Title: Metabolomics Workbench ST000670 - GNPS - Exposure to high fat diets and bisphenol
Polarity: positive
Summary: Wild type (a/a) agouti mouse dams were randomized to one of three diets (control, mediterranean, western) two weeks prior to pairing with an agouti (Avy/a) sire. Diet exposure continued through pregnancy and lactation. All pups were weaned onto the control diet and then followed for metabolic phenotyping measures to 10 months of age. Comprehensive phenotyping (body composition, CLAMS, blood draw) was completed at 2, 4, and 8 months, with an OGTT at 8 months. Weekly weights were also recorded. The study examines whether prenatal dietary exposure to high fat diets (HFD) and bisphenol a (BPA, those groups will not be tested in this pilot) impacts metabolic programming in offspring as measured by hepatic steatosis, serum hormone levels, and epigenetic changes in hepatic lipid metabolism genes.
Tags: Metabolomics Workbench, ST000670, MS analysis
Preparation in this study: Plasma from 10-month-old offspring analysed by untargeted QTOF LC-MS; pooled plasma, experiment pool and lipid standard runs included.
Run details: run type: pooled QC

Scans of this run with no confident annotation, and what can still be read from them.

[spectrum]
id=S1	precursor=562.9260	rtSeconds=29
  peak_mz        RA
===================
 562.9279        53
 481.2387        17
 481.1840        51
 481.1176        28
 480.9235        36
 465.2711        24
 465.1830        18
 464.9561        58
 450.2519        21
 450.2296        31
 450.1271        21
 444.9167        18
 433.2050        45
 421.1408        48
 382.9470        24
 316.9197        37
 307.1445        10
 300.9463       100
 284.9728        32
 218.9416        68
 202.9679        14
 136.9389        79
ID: Likely inorganic or metal-containing ion. This scan alone may not settle the call. (p = 0.72)

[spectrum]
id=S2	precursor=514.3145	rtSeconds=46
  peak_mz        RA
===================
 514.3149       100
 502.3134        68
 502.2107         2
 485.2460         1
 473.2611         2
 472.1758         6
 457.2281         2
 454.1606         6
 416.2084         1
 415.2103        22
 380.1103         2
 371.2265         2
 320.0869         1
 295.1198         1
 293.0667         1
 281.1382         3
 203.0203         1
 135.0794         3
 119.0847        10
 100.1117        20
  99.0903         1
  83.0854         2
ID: Small ions: 119.0847 C9H11+, 100.1117 C6H14N+. Formula candidates: C30H44NO6+ (score 0.48, explains 62%).

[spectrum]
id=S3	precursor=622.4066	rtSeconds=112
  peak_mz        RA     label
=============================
 572.4604         2
 572.3691       100 C30H55NO7P+ loss of CH6O2
 562.3115         1
 560.3004         5
 554.3602        10 C30H53NO6P+ loss of CH8O3
 548.3740         3
 522.3522        10
 496.3389         2
 485.2679         2
 184.0723        90 C5H15NO4P+
 124.9986         2
ID: A weak lead: PC 23:1;O, C31H60NO9P, [M+H]+. (p = 0.64)

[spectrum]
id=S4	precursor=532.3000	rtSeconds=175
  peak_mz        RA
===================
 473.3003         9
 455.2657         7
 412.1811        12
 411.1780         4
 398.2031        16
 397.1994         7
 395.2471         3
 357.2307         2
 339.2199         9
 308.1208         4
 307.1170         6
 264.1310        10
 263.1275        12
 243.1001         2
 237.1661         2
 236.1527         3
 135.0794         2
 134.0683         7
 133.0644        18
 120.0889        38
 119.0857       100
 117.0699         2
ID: Small ions: 119.0857 C9H11+. Formula candidates: C28H42N3O7+ (score 0.18, explains 88%).

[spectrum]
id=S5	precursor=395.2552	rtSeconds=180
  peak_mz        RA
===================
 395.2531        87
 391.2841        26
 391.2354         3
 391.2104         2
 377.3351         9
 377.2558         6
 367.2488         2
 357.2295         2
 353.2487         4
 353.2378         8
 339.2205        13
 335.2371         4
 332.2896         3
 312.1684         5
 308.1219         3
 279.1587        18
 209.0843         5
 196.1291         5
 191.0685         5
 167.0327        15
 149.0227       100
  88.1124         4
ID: Best ion formula, uncertain: C21H40KO4+. This ion alone may not settle the call.

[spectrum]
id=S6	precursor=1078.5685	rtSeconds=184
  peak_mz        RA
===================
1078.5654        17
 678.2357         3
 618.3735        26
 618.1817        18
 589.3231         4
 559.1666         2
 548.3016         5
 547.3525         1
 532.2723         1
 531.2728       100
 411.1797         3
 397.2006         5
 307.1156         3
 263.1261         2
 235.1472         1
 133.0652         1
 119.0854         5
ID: Best ion formula, uncertain: C66H80NO12+. This ion alone may not settle the call. Much of the strong signal is not assigned to this ion.

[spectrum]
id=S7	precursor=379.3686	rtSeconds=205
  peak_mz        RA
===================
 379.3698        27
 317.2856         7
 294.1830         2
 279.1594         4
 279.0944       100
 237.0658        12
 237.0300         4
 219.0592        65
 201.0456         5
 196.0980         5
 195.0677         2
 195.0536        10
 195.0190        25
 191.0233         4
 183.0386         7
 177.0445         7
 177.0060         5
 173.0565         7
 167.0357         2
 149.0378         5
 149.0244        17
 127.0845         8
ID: Best ion formula, uncertain: C24H47N2O+. This scan alone may not settle the call. Much of the strong signal is not assigned to this ion.

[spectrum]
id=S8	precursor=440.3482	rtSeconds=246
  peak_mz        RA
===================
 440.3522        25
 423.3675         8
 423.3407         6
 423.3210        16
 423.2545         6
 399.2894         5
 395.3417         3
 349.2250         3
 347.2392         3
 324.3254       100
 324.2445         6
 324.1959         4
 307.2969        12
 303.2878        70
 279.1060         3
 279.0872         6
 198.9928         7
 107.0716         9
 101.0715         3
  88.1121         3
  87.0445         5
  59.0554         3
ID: Precursor loses NH3 to 423.3210. Formula candidates: C24H46N3O4+ (score 0.88, explains 53%). Top candidate: [M+H]+ of C24H45N3O4. If C24H46N3O4+: fragment formulas: 423.3210 C24H43N2O4+, 324.3254 C21H42NO+, 87.0445 C4H7O2+.
